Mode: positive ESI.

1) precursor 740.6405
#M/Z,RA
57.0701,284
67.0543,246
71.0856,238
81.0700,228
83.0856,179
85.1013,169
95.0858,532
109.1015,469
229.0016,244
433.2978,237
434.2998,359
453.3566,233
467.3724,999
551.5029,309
Best ion formula, uncertain: C44H86NO7+. tR 11.8 min.

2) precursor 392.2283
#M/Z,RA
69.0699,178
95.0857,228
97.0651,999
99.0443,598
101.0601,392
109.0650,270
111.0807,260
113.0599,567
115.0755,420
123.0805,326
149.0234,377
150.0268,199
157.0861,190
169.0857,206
Peaks explained: 149.0234 C8H5O3+, 115.0755 C6H11O2+, 113.0599 C6H9O2+, 101.0601 C5H9O2+, 99.0443 C5H7O2+, 97.0651 C6H9O+. Best ion formula, uncertain: C18H34NO8+. tR 11.8 min.

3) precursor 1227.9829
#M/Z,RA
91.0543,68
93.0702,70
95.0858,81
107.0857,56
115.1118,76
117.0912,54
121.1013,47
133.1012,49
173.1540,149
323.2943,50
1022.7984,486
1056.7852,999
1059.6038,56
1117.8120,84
Low-mass fragments fit 173.1540 C10H21O2+, 117.0912 C6H13O2+, 115.1118 C7H15O+, 107.0857 C8H11+, 95.0858 C7H11+, 93.0702 C7H9+, 91.0543 C7H7+. No confident formula. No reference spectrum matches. tR 11.8 min.

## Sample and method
Source given for the study: environmental samples
Acquired on: Q Exactive
Run details: material: surface seawater dissolved organic matter; extract: solid phase extraction (PPL); setting: pier surface seawater; method: positive mode, MS2 DDA, Q Exactive
Project: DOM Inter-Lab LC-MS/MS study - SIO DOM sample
